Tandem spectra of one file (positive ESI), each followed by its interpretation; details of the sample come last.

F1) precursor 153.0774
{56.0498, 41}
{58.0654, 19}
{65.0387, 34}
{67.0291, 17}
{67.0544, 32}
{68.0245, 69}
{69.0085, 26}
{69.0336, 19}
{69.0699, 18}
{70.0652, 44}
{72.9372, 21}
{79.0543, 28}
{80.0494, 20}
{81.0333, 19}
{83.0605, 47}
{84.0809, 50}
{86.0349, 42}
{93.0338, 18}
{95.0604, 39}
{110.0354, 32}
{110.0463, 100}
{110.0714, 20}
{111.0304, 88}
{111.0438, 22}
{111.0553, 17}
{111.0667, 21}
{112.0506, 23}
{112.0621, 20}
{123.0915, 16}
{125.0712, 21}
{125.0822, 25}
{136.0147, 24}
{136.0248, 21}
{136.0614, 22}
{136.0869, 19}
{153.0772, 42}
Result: Tentative composition C6H9N4O+. RT = 1.0 min.
Assigned peaks: 56.0498 C3H6N+ (loss of C3H3N3O); 58.0654 C3H8N+ (loss of C3HN3O); 67.0291 C3H3N2+ (loss of C3H6N2O); 69.0085 C2HN2O+ (loss of C4H8N2); 69.0336 C4H5O+ (loss of C2H4N4); 70.0652 C4H8N+ (loss of C2HN3O); 80.0494 C5H6N+ (loss of CH3N3O); 83.0605 C4H7N2+ (loss of C2H2N2O); 95.0604 C5H7N2+ (loss of CH2N2O); 110.0354 C4H4N3O+ (loss of C2H5N); 110.0714 C5H8N3+ (loss of HNCO); 111.0438 C4H5N3O+•; 111.0553 C5H7N2O+ (loss of CH2N2); 111.0667 C4H7N4+ (loss of C2H2O); 112.0506 C4H6N3O+ (loss of C2H3N); 125.0822 C5H9N4+ (loss of CO); 153.0772 precursor

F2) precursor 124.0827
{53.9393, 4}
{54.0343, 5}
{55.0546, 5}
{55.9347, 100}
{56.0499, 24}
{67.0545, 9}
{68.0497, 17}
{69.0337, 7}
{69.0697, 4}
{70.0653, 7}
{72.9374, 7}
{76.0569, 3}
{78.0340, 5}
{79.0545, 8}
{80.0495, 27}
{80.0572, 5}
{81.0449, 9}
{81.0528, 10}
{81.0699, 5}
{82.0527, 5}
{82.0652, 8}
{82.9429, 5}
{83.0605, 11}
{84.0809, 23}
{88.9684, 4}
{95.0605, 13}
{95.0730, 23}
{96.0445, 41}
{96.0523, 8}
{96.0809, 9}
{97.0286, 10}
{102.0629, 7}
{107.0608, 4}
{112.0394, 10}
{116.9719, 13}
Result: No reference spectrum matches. No formula scored well. By mass alone: 70.0653 C4H8N+. RT = 1.0 min

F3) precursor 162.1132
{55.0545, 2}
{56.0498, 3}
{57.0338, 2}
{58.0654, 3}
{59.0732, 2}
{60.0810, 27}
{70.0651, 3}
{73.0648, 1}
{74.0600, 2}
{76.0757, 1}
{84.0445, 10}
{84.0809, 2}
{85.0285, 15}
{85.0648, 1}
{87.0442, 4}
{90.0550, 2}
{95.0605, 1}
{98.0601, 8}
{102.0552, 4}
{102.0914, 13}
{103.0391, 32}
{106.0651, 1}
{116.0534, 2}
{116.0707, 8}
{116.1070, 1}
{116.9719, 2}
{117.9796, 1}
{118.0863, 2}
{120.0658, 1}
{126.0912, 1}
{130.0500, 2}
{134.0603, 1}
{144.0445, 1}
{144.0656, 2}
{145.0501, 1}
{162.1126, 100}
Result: Tentative composition C7H16NO3+. A better scan would help confirm this. RT = 1.1 min.
Assigned peaks: 55.0545 C4H7+; 56.0498 C3H6N+; 57.0338 C3H5O+; 58.0654 C3H8N+; 60.0810 C3H10N+; 70.0651 C4H8N+ (loss of C3H8O3); 73.0648 C4H9O+ (loss of C3H7NO2); 74.0600 C3H8NO+ (loss of C4H8O2); 84.0445 C4H6NO+ (loss of C3H10O2); 84.0809 C5H10N+ (loss of C2H6O3); 85.0285 C4H5O2+ (loss of C3H11NO); 87.0442 C4H7O2+ (loss of C3H9NO); 90.0550 C3H8NO2+ (loss of C4H8O); 98.0601 C5H8NO+ (loss of C2H8O2); 102.0552 C4H8NO2+ (loss of C3H8O); 102.0914 C5H12NO+ (loss of C2H4O2); 103.0391 C4H7O3+ (loss of C3H9N); 116.0707 C5H10NO2+ (loss of C2H6O); 118.0863 C5H12NO2+ (loss of C2H4O); 126.0912 C7H12NO+ (loss of 2 H2O); 162.1126 precursor

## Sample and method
Organism or sample type: Mus musculus
Acquired on: Q Exactive
Study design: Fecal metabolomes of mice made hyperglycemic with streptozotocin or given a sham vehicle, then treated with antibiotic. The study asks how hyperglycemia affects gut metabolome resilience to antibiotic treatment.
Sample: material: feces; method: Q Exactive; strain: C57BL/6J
Study: Hyperglycemic Gut Antibiotic Resilience
